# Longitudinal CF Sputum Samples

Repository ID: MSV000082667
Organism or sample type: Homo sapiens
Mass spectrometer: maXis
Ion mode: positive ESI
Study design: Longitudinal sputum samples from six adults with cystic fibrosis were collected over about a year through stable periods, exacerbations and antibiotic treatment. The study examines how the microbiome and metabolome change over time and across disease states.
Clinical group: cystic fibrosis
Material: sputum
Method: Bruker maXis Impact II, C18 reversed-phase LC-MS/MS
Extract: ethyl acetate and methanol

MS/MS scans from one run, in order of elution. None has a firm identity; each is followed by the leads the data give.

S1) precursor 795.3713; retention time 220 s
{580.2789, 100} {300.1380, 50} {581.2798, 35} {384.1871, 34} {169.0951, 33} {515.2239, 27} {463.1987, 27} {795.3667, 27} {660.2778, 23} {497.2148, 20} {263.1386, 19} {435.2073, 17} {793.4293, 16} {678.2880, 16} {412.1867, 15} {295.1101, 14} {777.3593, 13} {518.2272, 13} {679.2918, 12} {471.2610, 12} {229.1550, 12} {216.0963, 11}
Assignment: Tentative composition C35H55N8O11S+.
Peak formulas, by exact mass: 795.3667 = precursor; 777.3593 = C35H53N8O10S+; 679.2918 = C34H43N6O7S+; 678.2880 = C30H44N7O9S+; 660.2778 = C30H42N7O8S+; 518.2272 = C21H36N5O8S+; 384.1871 = C16H26N5O6+; 229.1550 = C11H21N2O3+

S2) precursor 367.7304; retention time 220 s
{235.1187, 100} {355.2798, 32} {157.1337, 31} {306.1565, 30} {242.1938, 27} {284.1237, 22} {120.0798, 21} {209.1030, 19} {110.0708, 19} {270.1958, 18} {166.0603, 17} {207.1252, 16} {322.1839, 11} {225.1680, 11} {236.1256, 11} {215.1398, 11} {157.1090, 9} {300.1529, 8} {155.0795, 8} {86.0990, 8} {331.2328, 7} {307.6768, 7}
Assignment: Low-mass fragments fit 157.1337 C8H17N2O+, 110.0708 C5H8N3+. Commonly read as 110.0708 (histidine immonium), though other structures fit.

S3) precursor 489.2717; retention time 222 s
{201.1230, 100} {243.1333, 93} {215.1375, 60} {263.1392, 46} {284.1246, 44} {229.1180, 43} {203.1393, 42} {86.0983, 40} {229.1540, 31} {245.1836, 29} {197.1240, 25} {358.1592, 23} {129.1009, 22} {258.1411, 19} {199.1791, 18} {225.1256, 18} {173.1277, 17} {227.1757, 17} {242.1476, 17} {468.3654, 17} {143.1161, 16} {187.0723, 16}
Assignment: Tentative composition C21H38N5O8+. The selected precursor is its M+1 isotope peak.

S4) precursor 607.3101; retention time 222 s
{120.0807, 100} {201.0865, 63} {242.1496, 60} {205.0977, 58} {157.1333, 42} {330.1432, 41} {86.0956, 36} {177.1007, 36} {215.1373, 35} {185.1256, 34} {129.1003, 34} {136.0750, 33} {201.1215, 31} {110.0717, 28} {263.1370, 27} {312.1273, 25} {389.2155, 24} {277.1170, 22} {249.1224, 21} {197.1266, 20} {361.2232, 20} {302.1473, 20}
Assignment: Tentative composition C28H43N6O9+. A better scan would help confirm this.
Peak formulas, by exact mass: 389.2155 = C19H33O8+; 361.2232 = C19H29N4O3+; 330.1432 = C17H20N3O4+; 312.1273 = C11H22NO9+; 277.1170 = C14H17N2O4+; 263.1370 = C12H17N5O2+•; 249.1224 = C13H17N2O3+; 242.1496 = C11H20N3O3+; 201.0865 = C8H13N2O4+; 197.1266 = C8H15N5O+•; 177.1007 = C8H11N5+•; 157.1333 = C8H17N2O+; 136.0750 = C8H10NO+; 120.0807 = C8H10N+; 110.0717 = C5H8N3+; 86.0956 = C5H12N+

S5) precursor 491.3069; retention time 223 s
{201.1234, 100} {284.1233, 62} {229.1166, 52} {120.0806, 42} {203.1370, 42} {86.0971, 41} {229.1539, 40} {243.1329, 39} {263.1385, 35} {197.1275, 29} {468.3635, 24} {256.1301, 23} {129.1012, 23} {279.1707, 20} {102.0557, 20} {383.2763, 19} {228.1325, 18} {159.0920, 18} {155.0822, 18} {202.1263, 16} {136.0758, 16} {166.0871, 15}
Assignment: Low-mass fragments fit 136.0758 C8H10NO+, 120.0806 C8H10N+. Commonly read as 136.0758 (tyrosine immonium), 120.0806 (phenylalanine immonium), though other structures fit.

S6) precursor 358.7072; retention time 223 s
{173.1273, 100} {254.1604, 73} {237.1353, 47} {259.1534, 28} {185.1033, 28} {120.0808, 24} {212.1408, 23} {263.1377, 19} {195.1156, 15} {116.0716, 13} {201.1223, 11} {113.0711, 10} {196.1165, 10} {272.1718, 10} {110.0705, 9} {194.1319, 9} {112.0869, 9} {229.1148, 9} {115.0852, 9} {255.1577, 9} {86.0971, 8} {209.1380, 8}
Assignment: Low-mass fragments fit 120.0808 C8H10N+, 113.0711 C5H9N2O+, 112.0869 C5H10N3+, 110.0705 C5H8N3+. Commonly read as 120.0808 (phenylalanine immonium), though other structures fit.

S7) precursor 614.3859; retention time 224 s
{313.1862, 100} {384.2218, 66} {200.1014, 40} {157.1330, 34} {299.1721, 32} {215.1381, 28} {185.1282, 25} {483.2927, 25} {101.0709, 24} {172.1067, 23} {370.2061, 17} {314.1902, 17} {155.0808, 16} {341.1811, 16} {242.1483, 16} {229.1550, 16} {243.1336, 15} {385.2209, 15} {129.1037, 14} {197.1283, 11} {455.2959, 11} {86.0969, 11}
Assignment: [M+H]+ of C28H51N7O8; a weak lead is CCC(C)C(NC(=O)C(NC(=O)C(C)NC(=O)C(C)N)C(C)C)C(=O)NC(CCC(N)=O)C(=O)NC(CC(C)C)C(=O)O or something close to it. Class: Carboxylic acids and derivatives.
Peak formulas, by exact mass: 455.2959 = C21H39N6O5+; 385.2209 = C20H33O7+; 384.2218 = C17H30N5O5+; 341.1811 = C15H25N4O5+; 299.1721 = C15H25NO5+•; 243.1336 = C11H19N2O4+; 242.1483 = C9H18N6O2+•; 229.1550 = C11H21N2O3+; 215.1381 = C10H19N2O3+; 200.1014 = C6H12N6O2+•; 197.1283 = C10H17N2O2+; 185.1282 = C9H17N2O2+; 157.1330 = C8H17N2O+; 155.0808 = C7H11N2O2+; 101.0709 = C4H9N2O+; 86.0969 = C5H12N+

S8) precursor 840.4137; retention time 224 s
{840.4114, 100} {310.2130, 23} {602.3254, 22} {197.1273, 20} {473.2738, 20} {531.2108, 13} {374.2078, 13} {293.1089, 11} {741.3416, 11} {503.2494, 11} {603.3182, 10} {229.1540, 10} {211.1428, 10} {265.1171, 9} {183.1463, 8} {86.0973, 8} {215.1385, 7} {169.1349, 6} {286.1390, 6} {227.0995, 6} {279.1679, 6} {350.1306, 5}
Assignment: Tentative composition C41H58N7O12+.
Peak formulas, by exact mass: 840.4114 = precursor; 741.3416 = C36H49N6O11+; 531.2108 = C30H31N2O7+; 350.1306 = C11H20N5O8+; 293.1089 = C9H17N4O7+; 286.1390 = C12H20N3O5+; 265.1171 = C13H17N2O4+; 229.1540 = C11H21N2O3+; 215.1385 = C10H19N2O3+; 211.1428 = C11H19N2O2+; 197.1273 = C10H17N2O2+

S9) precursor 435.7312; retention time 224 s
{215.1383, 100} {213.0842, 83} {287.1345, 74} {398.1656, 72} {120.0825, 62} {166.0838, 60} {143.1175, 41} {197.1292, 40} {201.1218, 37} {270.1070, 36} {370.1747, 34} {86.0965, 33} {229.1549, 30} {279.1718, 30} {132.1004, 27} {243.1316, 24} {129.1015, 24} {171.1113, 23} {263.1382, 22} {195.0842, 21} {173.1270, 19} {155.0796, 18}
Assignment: Low-mass fragments fit 143.1175 C7H15N2O+, 86.0965 C5H12N+. Commonly read as 86.0965 (leucine or isoleucine immonium), though other structures fit.

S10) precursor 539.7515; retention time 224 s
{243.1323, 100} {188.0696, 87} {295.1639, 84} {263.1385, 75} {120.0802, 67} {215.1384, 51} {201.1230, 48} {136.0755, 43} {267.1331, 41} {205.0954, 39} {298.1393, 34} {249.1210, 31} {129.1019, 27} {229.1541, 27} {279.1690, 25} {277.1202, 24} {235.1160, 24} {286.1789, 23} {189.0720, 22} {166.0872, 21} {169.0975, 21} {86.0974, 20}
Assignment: Low-mass fragments fit 136.0755 C8H10NO+, 129.1019 C6H13N2O+, 120.0802 C8H10N+. Commonly read as 136.0755 (tyrosine immonium), 120.0802 (phenylalanine immonium), though other structures fit.

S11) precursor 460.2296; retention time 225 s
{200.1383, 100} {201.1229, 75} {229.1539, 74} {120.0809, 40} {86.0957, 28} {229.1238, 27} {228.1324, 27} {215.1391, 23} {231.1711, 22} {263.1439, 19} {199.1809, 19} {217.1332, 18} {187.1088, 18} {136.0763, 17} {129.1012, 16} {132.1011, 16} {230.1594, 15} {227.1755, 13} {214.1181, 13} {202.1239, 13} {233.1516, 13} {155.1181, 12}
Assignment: Low-mass fragments fit 155.1181 C8H15N2O+, 120.0809 C8H10N+, 86.0957 C5H12N+. Commonly read as 120.0809 (phenylalanine immonium), 86.0957 (leucine or isoleucine immonium), though other structures fit.

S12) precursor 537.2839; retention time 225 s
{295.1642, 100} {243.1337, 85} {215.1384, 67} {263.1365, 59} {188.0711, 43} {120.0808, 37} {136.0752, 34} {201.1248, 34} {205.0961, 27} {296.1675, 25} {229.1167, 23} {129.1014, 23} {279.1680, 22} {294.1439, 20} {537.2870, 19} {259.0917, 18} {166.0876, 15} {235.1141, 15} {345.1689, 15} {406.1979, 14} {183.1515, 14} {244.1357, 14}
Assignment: Low-mass fragments fit 136.0752 C8H10NO+, 120.0808 C8H10N+. Commonly read as 136.0752 (tyrosine immonium), 120.0808 (phenylalanine immonium), though other structures fit.

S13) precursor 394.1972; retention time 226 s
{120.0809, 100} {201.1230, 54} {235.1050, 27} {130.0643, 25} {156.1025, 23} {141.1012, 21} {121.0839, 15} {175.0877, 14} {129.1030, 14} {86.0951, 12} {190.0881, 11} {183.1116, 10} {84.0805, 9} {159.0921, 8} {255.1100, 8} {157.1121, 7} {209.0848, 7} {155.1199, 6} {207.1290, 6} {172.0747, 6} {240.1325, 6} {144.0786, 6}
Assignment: [M+H]+ of C19H27N3O6; a weak lead is Leu-Phe-Asp, CC(C)CC(N)C(=O)NC(Cc1ccccc1)C(=O)NC(CC(=O)O)C(=O)O or something close to it.
Peak formulas, by exact mass: 201.1230 = C9H17N2O3+; 183.1116 = C9H15N2O2+; 172.0747 = C11H10NO+; 159.0921 = C10H11N2+; 156.1025 = C8H14NO2+; 141.1012 = C7H13N2O+; 130.0643 = C9H8N+; 120.0809 = C8H10N+; 84.0805 = C5H10N+

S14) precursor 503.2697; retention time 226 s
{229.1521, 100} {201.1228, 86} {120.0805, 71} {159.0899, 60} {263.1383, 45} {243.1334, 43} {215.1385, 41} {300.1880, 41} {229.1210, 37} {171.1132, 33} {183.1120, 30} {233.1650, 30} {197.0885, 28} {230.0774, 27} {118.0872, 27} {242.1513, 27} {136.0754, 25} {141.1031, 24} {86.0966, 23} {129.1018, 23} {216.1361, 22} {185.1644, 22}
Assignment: Low-mass fragments fit 136.0754 C8H10NO+, 129.1018 C6H13N2O+, 120.0805 C8H10N+, 86.0966 C5H12N+. Commonly read as 136.0754 (tyrosine immonium), 120.0805 (phenylalanine immonium), 86.0966 (leucine or isoleucine immonium), though other structures fit.

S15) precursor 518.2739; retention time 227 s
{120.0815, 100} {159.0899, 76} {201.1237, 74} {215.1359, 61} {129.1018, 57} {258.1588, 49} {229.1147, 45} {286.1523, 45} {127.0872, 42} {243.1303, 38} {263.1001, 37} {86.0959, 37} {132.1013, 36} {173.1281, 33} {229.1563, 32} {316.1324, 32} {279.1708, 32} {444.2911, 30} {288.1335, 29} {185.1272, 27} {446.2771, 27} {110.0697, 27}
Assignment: Low-mass fragments fit 173.1281 C8H17N2O2+, 132.1013 C6H14NO2+, 129.1018 C6H13N2O+, 86.0959 C5H12N+. Commonly read as 86.0959 (leucine or isoleucine immonium), though other structures fit.

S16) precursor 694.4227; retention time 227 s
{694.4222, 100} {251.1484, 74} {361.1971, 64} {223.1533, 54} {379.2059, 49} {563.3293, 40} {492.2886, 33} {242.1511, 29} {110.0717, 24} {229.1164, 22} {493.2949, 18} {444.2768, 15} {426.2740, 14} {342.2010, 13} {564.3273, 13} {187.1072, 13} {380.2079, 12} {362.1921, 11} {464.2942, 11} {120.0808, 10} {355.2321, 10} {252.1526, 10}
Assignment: C32H56N9O8+; most likely C32H55N9O8 as [M+H]+. No structure assigned.
Peak formulas, by exact mass: 694.4222 = precursor; 492.2886 = C18H38N9O7+; 444.2768 = C15H38N7O8+; 426.2740 = C25H36N3O3+; 342.2010 = C16H28N3O5+; 251.1484 = C11H23O6+; 229.1164 = C8H15N5O3+•; 223.1533 = C10H23O5+; 187.1072 = C8H15N2O3+; 120.0808 = C8H10N+; 110.0717 = C5H8N3+

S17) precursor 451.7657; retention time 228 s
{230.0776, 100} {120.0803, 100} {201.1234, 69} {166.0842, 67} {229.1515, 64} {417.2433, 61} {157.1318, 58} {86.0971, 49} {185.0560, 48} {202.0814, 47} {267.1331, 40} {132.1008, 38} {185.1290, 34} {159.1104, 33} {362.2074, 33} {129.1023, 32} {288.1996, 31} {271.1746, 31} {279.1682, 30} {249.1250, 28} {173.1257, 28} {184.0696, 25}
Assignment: Low-mass fragments fit 129.1023 C6H13N2O+, 120.0803 C8H10N+. Commonly read as 120.0803 (phenylalanine immonium), though other structures fit.

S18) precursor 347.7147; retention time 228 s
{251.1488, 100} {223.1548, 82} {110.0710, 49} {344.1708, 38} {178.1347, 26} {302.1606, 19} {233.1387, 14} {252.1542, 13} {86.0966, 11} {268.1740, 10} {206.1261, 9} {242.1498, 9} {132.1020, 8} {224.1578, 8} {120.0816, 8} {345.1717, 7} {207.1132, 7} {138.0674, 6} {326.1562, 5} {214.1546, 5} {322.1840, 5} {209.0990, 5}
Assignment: Low-mass fragments fit 132.1020 C6H14NO2+, 110.0710 C5H8N3+, 86.0966 C5H12N+. Commonly read as 110.0710 (histidine immonium), though other structures fit.

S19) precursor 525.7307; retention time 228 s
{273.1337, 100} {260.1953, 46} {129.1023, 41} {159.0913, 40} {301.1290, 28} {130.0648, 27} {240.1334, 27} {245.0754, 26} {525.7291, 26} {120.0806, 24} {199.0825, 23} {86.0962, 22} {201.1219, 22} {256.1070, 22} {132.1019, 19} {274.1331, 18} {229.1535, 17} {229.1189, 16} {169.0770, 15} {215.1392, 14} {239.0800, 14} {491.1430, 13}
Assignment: Low-mass fragments fit 159.0913 C10H11N2+, 132.1019 C6H14NO2+, 130.0648 C9H8N+, 129.1023 C6H13N2O+, 120.0806 C8H10N+, 86.0962 C5H12N+. Commonly read as 159.0913 (tryptophan immonium), 130.0648 (indole methylene), 120.0806 (phenylalanine immonium), though other structures fit.

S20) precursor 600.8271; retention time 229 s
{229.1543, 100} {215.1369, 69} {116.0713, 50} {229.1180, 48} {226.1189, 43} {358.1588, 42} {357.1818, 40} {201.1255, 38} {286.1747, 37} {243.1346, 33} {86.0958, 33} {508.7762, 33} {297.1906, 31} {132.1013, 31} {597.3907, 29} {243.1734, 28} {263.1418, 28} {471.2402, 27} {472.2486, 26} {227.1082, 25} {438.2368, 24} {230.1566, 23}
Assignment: Low-mass fragments fit 132.1013 C6H14NO2+, 86.0958 C5H12N+. Commonly read as 86.0958 (leucine or isoleucine immonium), though other structures fit.

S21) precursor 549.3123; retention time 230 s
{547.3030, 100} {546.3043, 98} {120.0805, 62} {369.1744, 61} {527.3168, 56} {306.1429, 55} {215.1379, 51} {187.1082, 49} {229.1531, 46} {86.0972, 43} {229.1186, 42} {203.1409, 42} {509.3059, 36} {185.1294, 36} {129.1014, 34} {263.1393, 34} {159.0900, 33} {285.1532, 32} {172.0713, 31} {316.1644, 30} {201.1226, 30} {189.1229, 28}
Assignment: Low-mass fragments fit 172.0713 C6H10N3O3+, 120.0805 C8H10N+. Commonly read as 120.0805 (phenylalanine immonium), though other structures fit.

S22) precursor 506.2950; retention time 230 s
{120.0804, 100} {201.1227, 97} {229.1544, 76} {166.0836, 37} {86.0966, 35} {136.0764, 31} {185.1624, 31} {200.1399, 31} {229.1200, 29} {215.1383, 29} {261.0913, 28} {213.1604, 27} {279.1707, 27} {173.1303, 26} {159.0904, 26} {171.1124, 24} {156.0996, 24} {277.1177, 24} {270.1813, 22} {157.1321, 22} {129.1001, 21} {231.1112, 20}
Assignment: Tentative composition C25H40N5O6+. A better scan would help confirm this.
Peak formulas, by exact mass: 279.1707 = C15H23N2O3+; 277.1177 = C14H17N2O4+; 270.1813 = C13H24N3O3+; 261.0913 = C18H13O2+; 231.1112 = C11H13N5O+•; 229.1544 = C11H21N2O3+; 229.1200 = C13H15N3O+•; 215.1383 = C10H19N2O3+; 201.1227 = C9H17N2O3+; 171.1124 = C8H15N2O2+; 159.0904 = C10H11N2+; 120.0804 = C8H10N+; 86.0966 = C5H12N+
